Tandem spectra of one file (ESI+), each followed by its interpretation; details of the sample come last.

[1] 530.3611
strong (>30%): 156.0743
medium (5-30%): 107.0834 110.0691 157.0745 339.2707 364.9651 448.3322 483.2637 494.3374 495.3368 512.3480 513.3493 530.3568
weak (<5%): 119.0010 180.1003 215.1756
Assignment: Mass differences fit 2 H2O to 494.3374. Peaks explained: 448.3322 C27H46NO4+, 215.1756 C16H23+, 157.0745 C10H9N2+, 156.0743 C6H10N3O2+, 110.0691 C5H8N3+, 107.0834 C8H11+. Likely His-DCA, CC(CCC(=O)NC(Cc1cnc[nH]1)C(=O)O)C1CCC2C3CCC4CC(O)CCC4(C)C3CC(O)C12C or a close isomer (C30H47N3O5, [M+H]+). Estimated probability 0.74. Retention 5.0 min.

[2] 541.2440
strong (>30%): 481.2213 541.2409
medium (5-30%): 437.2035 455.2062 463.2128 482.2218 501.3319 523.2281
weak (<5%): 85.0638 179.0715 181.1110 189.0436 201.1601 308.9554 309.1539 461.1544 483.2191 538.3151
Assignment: Mass differences fit H2O to 523.2281. C28H38NaO9+; most likely C28H38O9 as [M+Na]+. No structure assigned. A better scan would help confirm this. Estimated probability 0.92. Retention 5.0 min.

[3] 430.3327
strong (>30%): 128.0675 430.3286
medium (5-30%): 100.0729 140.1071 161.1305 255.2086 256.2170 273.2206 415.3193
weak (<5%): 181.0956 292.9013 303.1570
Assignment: Fragment formulas: 161.1305 C12H17+, 128.0675 C6H10NO2+. C27H44NO3+; most likely C27H43NO3 as [M+H]+. No structure assigned. Estimated probability 0.85. Retention 4.5 min.

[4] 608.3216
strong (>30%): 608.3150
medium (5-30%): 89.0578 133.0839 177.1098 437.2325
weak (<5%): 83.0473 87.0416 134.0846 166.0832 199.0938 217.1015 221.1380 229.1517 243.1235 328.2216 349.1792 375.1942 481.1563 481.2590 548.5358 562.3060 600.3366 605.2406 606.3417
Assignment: Mass differences fit CH2O2 to 562.3060. Small ions: 89.0578 C4H9O2+, 87.0416 C4H7O2+. Formula candidates: C28H51NO11P+ (score 0.15, explains 79%). Retention 4.0 min.

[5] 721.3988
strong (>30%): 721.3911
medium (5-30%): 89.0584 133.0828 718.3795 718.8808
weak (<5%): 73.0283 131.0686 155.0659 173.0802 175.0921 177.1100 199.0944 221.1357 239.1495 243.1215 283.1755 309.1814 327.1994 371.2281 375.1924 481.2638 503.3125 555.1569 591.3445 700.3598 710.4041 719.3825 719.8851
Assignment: Small ions: 89.0584 C4H9O2+, 73.0283 C3H5O2+. Retention 4.1 min.

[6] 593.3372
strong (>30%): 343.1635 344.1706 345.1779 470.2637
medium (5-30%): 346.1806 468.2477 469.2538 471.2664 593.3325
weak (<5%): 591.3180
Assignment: C33H45N4O6+; most likely C33H44N4O6 as [M+H]+. No structure assigned. A better scan would help confirm this. Estimated probability 0.82. Retention 4.4 min.
Ranked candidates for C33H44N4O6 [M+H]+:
  CCC1=C(C)C(=O)NC1CC1=NC(=Cc2[nH]c(CC3NC(=O)C(CC)C3C)c(C)c2CCC(=O)O)C(CCC(=O)O)=C1C (in silico), p=0.10
  CCC=C(C)C(Cc1[nH]c(C=C2N=C(CC3NC(=O)C(C)=C3CC)C(C)=C2CCC(=O)O)c(CCC(=O)O)c1C)NC=O, p=0.03
  none of these, p=0.87

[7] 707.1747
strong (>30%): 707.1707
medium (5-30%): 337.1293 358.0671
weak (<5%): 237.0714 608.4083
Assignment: Ion formula probably C30H36NaO18+. Another ion of the same compound would help confirm this. Estimated probability 0.75. Retention 10.0 min.

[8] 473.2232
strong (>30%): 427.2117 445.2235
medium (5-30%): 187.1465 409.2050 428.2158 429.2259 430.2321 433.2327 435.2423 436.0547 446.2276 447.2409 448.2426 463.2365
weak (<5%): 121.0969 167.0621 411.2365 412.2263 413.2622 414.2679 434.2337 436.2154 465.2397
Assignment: Mass differences fit CO to 445.2235, CO2 to 429.2259, CH2O2 to 427.2117. Retention 6.1 min.

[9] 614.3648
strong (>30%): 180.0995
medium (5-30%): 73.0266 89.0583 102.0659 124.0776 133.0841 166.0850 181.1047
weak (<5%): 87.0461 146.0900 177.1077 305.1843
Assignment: Small ions: 89.0583 C4H9O2+, 73.0266 C3H5O2+. Retention 4.9 min.

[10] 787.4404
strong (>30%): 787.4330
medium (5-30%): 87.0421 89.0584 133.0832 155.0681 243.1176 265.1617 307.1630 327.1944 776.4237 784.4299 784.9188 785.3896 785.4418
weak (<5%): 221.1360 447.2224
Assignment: Small ions: 89.0584 C4H9O2+, 87.0421 C4H7O2+. Retention 4.1 min.

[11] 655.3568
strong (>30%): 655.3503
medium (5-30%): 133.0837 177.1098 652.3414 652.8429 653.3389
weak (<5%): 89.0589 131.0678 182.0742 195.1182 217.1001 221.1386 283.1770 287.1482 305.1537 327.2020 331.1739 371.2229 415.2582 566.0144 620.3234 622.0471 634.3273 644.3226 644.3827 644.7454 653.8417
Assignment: Ion formula probably C28H56NaO15+. A better scan would help confirm this. Retention 4.0 min.

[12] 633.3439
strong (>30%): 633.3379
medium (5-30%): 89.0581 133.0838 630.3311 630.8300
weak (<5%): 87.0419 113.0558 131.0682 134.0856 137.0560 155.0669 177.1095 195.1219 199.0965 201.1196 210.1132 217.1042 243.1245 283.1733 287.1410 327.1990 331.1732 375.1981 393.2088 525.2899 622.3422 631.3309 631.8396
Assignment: Small ions: 89.0581 C4H9O2+, 87.0419 C4H7O2+. Retention 4.0 min.

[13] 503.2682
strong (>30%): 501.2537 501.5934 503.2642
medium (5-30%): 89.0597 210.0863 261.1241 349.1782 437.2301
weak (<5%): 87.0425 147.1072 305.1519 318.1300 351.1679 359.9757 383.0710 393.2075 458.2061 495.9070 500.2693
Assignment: Small ions: 89.0597 C4H9O2+, 87.0425 C4H7O2+. Retention 4.1 min.

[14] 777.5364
strong (>30%): 371.2568 372.2606 389.2669
medium (5-30%): 325.2505 353.2475 355.2595 373.2657 390.2710
weak (<5%): 326.2621 356.2629 374.2722 391.2762 446.2254
Assignment: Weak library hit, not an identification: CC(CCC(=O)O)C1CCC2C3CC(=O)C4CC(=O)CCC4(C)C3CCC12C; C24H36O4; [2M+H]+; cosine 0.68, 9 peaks. Retention 6.1 min.

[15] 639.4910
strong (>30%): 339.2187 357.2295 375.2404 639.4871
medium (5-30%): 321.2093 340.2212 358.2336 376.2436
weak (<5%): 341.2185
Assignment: Ion formula probably C36H67N2O7+. The call may need more than this one scan. Retention 7.5 min.

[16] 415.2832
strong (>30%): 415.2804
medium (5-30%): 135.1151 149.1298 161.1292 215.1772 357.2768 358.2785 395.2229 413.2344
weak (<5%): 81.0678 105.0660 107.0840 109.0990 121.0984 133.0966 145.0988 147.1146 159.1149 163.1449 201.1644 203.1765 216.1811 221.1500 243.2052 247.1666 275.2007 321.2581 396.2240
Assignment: Main product ions: 357.2768 C24H37O2+, 215.1772 C16H23+, 159.1149 C12H15+, 135.1151 C10H15+. Likely Deoxycholic acid, CC(CCC(=O)O)C1CCC2C3CCC4CC(O)CCC4(C)C3CC(O)C12C or a close isomer (C24H40O4, [M+Na]+). Estimated probability 0.87. Retention 6.3 min.
Ranked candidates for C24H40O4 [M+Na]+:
  Deoxycholic acid, CC(CCC(=O)O)C1CCC2C3CCC4CC(O)CCC4(C)C3CC(O)C12C, p=0.33
  CC(CCC(=O)O)C1CCC2C3CCC4CC(O)CCC4(C)C3C(O)CC12C, p=0.08
  CC(CCC(=O)O)C1CC(O)C2C3CCC4CC(O)CCC4(C)C3CCC12C, p=0.04
  Avideoxycholic acid, CC(CCC(=O)O)C1C(O)CC2C3CCC4CC(O)CCC4(C)C3CCC21C, p=0.04
  1beta,3alpha-Dihydroxy-5beta-cholan-24-oic Acid, CC(CCC(=O)O)C1CCC2C3CCC4CC(O)CC(O)C4(C)C3CCC12C, p=0.03
  none of these, p=0.48

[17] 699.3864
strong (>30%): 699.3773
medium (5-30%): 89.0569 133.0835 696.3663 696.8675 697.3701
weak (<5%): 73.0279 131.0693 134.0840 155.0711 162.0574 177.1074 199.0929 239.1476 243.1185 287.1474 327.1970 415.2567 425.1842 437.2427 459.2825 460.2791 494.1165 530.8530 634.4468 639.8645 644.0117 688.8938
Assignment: Small ions: 89.0569 C4H9O2+, 73.0279 C3H5O2+. Retention 4.0 min.

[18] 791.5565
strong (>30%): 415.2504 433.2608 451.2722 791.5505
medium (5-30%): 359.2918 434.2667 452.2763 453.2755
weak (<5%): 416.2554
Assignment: Ion formula probably C48H80KO6+. Another ion of the same compound would help confirm this. Retention 7.3 min.

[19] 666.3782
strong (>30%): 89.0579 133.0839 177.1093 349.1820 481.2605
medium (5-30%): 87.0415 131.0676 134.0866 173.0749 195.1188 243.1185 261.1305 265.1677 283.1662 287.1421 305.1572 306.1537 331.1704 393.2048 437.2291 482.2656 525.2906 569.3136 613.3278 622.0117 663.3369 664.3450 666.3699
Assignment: Small ions: 89.0579 C4H9O2+, 87.0415 C4H7O2+. Retention 4.0 min.

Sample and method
Sample origin: Homo sapiens
Mass spectrometer: maXis
Preparation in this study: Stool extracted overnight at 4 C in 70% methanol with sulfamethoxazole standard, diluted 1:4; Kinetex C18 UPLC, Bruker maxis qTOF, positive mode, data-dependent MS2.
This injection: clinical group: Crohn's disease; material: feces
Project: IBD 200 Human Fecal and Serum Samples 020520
Keywords: human, fecal, IBD
